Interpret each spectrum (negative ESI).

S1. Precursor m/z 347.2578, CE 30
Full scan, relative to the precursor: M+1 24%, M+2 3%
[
347.2607 (100) "C22H35O3- (precursor)"
163.1507 (67)
183.1026 (58) "C10H15O3-"
155.1070 (43) "C9H15O2-"
329.2466 (29) "C22H33O2- loss of H2O"
303.2739 (20)
285.2621 (16)
80.9187 (16)
329.2808 (9)
203.1794 (9) "C15H23-"
]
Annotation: Best ion formula, uncertain: C22H35O3-. A better scan would help confirm this. Elutes at 55 s.

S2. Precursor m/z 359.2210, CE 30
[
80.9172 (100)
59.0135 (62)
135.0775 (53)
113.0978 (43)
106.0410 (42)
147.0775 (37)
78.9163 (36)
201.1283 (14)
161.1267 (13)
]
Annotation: Best ion formula, uncertain: C22H31O4-. Much of the strong signal is not assigned to this ion. Elutes at 55 s.

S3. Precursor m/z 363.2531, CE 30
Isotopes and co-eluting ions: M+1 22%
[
345.2433 (100) "C22H33O3- loss of H2O"
223.1711 (38) "C14H23O2-"
247.2099 (37)
327.2240 (32)
301.2548 (30) "C21H33O- loss of CH2O3"
179.1430 (29) "C12H19O-"
167.1074 (28) "C10H15O2-"
321.2362 (25)
183.1005 (18)
321.2524 (17)
]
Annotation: Likely formula C22H36O4 ([M-H]-, ion C22H35O4-). Elutes at 55 s.

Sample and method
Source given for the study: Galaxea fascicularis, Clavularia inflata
MS platform: ABI Sciex 6600 TripleTOF
Study design: Two symbiotic corals, the stony coral Galaxea fascicularis and the soft coral Clavularia inflata, were exposed to acute heat stress (33 °C for 72 h) or kept at 27 °C. Whole holobiont metabolomes were compared to identify lineage-specific thermal responses.
Material: whole coral holobiont
Time: 72 h
Method: HILIC, negative mode
Treatment: control (27 °C)
Dataset: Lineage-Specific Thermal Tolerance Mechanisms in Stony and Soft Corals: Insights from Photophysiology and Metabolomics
